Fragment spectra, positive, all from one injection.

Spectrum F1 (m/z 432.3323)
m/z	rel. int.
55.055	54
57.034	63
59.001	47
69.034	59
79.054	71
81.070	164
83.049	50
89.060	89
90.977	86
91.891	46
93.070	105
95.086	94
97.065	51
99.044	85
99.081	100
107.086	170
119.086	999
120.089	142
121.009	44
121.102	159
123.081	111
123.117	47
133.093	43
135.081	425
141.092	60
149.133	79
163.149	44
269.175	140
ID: Ion formula probably C23H46NO6+. Another ion of the same compound would help confirm this. Confidence 0.89. Retention time: 5.1 min.
Peaks: m/z 55.055 C4H7+; m/z 57.034 C3H5O+; m/z 69.034 C4H5O+; m/z 79.054 C6H7+; m/z 81.070 C6H9+; m/z 83.049 C5H7O+; m/z 93.070 C7H9+; m/z 95.086 C7H11+; m/z 97.065 C6H9O+; m/z 99.044 C5H7O2+; m/z 99.081 C6H11O+; m/z 107.086 C8H11+; m/z 119.086 C9H11+; m/z 121.102 C9H13+; m/z 123.081 C8H11O+; m/z 123.117 C9H15+; m/z 135.081 C9H11O+; m/z 141.092 C8H13O2+; m/z 149.133 C11H17+; m/z 163.149 C12H19+

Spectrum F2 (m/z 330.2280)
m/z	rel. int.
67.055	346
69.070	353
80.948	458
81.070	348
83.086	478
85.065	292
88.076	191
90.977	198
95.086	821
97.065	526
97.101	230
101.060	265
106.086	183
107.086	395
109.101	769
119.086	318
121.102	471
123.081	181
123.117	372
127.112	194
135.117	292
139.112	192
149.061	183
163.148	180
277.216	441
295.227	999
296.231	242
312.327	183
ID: Ion formula probably C17H32NO5+. Confidence 0.57. Retention time: 5.1 min.
Peaks: m/z 67.055 C5H7+; m/z 69.070 C5H9+; m/z 81.070 C6H9+; m/z 83.086 C6H11+; m/z 85.065 C5H9O+; m/z 88.076 C4H10NO+; m/z 95.086 C7H11+; m/z 97.065 C6H9O+; m/z 97.101 C7H13+; m/z 101.060 C5H9O2+; m/z 106.086 C4H12NO2+; m/z 107.086 C8H11+; m/z 109.101 C8H13+; m/z 119.086 C9H11+; m/z 121.102 C9H13+; m/z 123.081 C8H11O+; m/z 123.117 C9H15+; m/z 127.112 C8H15O+; m/z 135.117 C10H15+; m/z 139.112 C9H15O+; m/z 149.061 C9H9O2+; m/z 163.148 C12H19+

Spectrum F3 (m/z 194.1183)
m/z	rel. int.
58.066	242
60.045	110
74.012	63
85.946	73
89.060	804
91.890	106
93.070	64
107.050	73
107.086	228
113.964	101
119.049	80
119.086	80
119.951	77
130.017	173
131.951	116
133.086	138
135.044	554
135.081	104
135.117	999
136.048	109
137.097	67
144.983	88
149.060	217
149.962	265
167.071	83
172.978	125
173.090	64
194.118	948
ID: Ion formula probably C11H16NO2+. Confidence 0.80. Retention time: 5.2 min.
Ranked candidates: (3-carboxyphenyl)methyl-trimethylazanium, C[N+](C)(C)Cc1cccc(C(=O)O)c1 as [M]+: 0.30; (4-carboxyphenyl)methyl-trimethylazanium, C[N+](C)(C)Cc1ccc(C(=O)O)cc1 as [M]+: 0.17; 1,3-Benzodioxolylbutanamine, CCC(N)Cc1ccc2c(c1)OCO2 as [M+H]+: 0.07; something else: 0.46
Peaks: m/z 58.066 C3H8N+; m/z 60.045 C2H6NO+; m/z 93.070 C7H9+; m/z 107.050 C7H7O+; m/z 107.086 C8H11+; m/z 119.049 C8H7O+; m/z 119.086 C9H11+; m/z 135.044 C8H7O2+; m/z 135.081 C9H11O+; m/z 135.117 C10H15+; m/z 137.097 C9H13O+; m/z 149.060 C9H9O2+; m/z 194.118 precursor

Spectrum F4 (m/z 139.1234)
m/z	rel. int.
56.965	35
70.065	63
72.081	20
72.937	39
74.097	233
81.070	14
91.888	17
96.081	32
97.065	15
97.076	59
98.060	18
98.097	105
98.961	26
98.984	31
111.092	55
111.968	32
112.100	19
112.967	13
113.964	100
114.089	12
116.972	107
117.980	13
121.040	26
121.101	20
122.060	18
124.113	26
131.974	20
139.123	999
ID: Ion formula probably C8H15N2+. This spectrum alone may not be enough to confirm it. Confidence 0.73. Retention time: 5.3 min.
Peaks: m/z 70.065 C4H8N+; m/z 72.081 C4H10N+; m/z 74.097 C4H12N+; m/z 81.070 C6H9+; m/z 96.081 C6H10N+; m/z 97.076 C5H9N2+; m/z 98.097 C6H12N+; m/z 111.092 C6H11N2+; m/z 139.123 precursor

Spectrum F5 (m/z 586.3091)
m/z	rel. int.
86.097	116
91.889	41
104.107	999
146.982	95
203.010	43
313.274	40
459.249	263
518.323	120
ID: Low-mass fragments fit 104.107 C5H14NO+, 86.097 C5H12N+. No formula scored well. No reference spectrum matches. Retention time: 5.3 min.

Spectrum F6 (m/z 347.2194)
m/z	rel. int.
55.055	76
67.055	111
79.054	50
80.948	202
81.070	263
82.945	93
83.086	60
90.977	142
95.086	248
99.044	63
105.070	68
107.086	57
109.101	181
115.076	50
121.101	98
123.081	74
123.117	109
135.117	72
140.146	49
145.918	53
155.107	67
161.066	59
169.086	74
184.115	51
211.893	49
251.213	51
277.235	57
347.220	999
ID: C19H32NaO4+; most likely C19H32O4 as [M+Na]+. No structure assigned. This scan alone may not settle the call. Confidence 0.74. Retention time: 5.3 min.
Peaks: m/z 55.055 C4H7+; m/z 67.055 C5H7+; m/z 79.054 C6H7+; m/z 81.070 C6H9+; m/z 83.086 C6H11+; m/z 95.086 C7H11+; m/z 99.044 C5H7O2+; m/z 105.070 C8H9+; m/z 107.086 C8H11+; m/z 109.101 C8H13+; m/z 115.076 C6H11O2+; m/z 121.101 C9H13+; m/z 123.081 C8H11O+; m/z 123.117 C9H15+; m/z 135.117 C10H15+; m/z 155.107 C9H15O2+; m/z 169.086 C9H13O3+; m/z 347.220 precursor

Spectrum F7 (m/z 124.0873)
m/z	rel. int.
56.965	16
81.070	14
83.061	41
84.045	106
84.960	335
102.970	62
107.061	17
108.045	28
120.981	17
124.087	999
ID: Ion formula probably C6H10N3+. This spectrum alone may not be enough to confirm it. Retention time: 5.4 min.

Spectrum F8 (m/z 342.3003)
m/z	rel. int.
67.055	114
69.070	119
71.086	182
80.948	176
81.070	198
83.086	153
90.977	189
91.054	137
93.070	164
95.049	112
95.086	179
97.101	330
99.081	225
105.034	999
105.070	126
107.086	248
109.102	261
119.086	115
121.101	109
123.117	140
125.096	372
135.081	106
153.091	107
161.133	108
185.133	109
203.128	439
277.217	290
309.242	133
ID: Ion formula probably C20H40NO3+. Confidence 0.59. Retention time: 5.4 min.
Peaks: m/z 67.055 C5H7+; m/z 69.070 C5H9+; m/z 71.086 C5H11+; m/z 81.070 C6H9+; m/z 83.086 C6H11+; m/z 91.054 C7H7+; m/z 93.070 C7H9+; m/z 95.049 C6H7O+; m/z 95.086 C7H11+; m/z 97.101 C7H13+; m/z 99.081 C6H11O+; m/z 105.034 C7H5O+; m/z 105.070 C8H9+; m/z 107.086 C8H11+; m/z 109.102 C8H13+; m/z 119.086 C9H11+; m/z 121.101 C9H13+; m/z 123.117 C9H15+; m/z 125.096 C8H13O+; m/z 135.081 C9H11O+; m/z 153.091 C9H13O2+; m/z 161.133 C12H17+; m/z 185.133 C14H17+

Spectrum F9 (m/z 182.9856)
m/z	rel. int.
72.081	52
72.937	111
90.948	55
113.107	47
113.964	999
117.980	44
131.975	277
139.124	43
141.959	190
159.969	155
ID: Reads as inorganic or metal-containing ion. Confidence 0.80. Retention time: 5.4 min.

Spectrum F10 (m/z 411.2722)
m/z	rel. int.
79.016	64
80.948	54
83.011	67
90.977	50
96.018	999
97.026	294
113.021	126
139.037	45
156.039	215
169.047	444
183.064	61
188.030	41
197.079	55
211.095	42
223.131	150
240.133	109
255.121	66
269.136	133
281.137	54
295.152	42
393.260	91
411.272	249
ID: C21H40NaO6+; most likely C21H40O6 as [M+Na]+. No structure assigned. Confidence 0.82. Retention time: 5.4 min.
Peaks: m/z 79.016 C3H4NaO+; m/z 83.011 C2H4NaO2+; m/z 97.026 C3H6NaO2+; m/z 113.021 C3H6NaO3+; m/z 139.037 C5H8NaO3+; m/z 169.047 C6H10NaO4+; m/z 183.064 C7H12NaO4+; m/z 197.079 C8H14NaO4+; m/z 211.095 C9H16NaO4+; m/z 223.131 C11H20NaO3+; m/z 255.121 C11H20NaO5+; m/z 269.136 C12H22NaO5+; m/z 281.137 C13H22NaO5+; m/z 295.152 C14H24NaO5+; m/z 411.272 precursor

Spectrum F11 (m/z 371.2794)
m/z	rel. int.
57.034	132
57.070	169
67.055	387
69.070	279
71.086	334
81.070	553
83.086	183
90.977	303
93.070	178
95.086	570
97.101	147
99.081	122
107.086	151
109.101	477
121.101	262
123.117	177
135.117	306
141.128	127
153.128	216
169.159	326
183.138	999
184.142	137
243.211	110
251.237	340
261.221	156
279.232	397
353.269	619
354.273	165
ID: Tentatively the lipid MG 18:2;O (C21H38O5, [M+H]+). Confidence 0.55. Retention time: 5.4 min.
Peaks: m/z 57.034 C3H5O+; m/z 57.070 C4H9+; m/z 67.055 C5H7+; m/z 69.070 C5H9+; m/z 71.086 C5H11+; m/z 81.070 C6H9+; m/z 83.086 C6H11+; m/z 93.070 C7H9+; m/z 95.086 C7H11+; m/z 97.101 C7H13+; m/z 99.081 C6H11O+; m/z 107.086 C8H11+; m/z 109.101 C8H13+; m/z 121.101 C9H13+; m/z 123.117 C9H15+; m/z 135.117 C10H15+; m/z 141.128 C9H17O+; m/z 153.128 C10H17O+; m/z 169.159 C11H21O+; m/z 183.138 C11H19O2+; m/z 243.211 C18H27+; m/z 251.237 C17H31O+; m/z 261.221 C18H29O+; m/z 279.232 C18H31O2+; m/z 353.269 C21H37O4+

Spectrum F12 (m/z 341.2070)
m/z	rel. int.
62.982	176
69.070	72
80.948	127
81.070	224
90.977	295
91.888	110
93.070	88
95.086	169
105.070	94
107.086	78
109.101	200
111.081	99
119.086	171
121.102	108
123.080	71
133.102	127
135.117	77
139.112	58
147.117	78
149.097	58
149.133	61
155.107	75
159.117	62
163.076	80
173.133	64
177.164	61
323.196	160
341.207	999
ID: Ion formula probably C17H29N2O5+. This spectrum alone may not be enough to confirm it. Confidence 0.61. Retention time: 5.4 min.
Peaks: m/z 69.070 C5H9+; m/z 81.070 C6H9+; m/z 93.070 C7H9+; m/z 95.086 C7H11+; m/z 105.070 C8H9+; m/z 107.086 C8H11+; m/z 109.101 C8H13+; m/z 111.081 C7H11O+; m/z 119.086 C9H11+; m/z 121.102 C9H13+; m/z 123.080 C8H11O+; m/z 133.102 C10H13+; m/z 135.117 C10H15+; m/z 139.112 C9H15O+; m/z 147.117 C11H15+; m/z 149.097 C10H13O+; m/z 149.133 C11H17+; m/z 155.107 C9H15O2+; m/z 159.117 C12H15+; m/z 163.076 C10H11O2+; m/z 173.133 C13H17+; m/z 177.164 C13H21+; m/z 323.196 C17H27N2O4+; m/z 341.207 precursor

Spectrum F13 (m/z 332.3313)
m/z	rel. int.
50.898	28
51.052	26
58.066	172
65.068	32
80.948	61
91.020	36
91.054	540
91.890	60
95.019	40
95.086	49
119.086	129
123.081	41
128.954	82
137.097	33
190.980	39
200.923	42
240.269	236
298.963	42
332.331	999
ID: Tentatively Benzyl-dimethyl-tetradecylammonium, CCCCCCCCCCCCCC[N+](C)(C)Cc1ccccc1 or a related isomer (C23H42N, [M]+). Likely class: Benzene and substituted derivatives. This scan alone may not settle the call. Confidence 0.53. Retention time: 5.4 min.
Ranked candidates for C23H42N [M]+: Benzyl-dimethyl-tetradecylammonium, CCCCCCCCCCCCCC[N+](C)(C)Cc1ccccc1: 0.53; something else: 0.47
Peaks: m/z 58.066 C3H8N+; m/z 91.054 C7H7+; m/z 95.086 C7H11+; m/z 119.086 C9H11+; m/z 240.269 C16H34N+; m/z 332.331 precursor

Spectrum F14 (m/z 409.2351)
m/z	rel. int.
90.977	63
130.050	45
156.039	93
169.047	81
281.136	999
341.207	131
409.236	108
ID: Ion formula probably C21H38KO5+. Another ion of the same compound would help confirm this. Much of the strong signal is not assigned to this ion. Retention time: 5.4 min.

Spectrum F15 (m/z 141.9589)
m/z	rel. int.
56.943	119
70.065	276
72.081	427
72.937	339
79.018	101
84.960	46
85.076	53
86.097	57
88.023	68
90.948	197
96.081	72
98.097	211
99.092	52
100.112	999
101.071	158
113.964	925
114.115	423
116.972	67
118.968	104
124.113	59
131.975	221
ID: Losses from the precursor: CO to 113.964. No formula scored well. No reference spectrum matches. Retention time: 5.5 min.

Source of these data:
Sample origin: Mus musculus
Instrument: Q Exactive
Treatment: mono-colonized with Ruminococcus gnavus
Material: feces
Data set: Mono-Colonized GF Reporter Mice
Keywords: Germ-free, Mouse
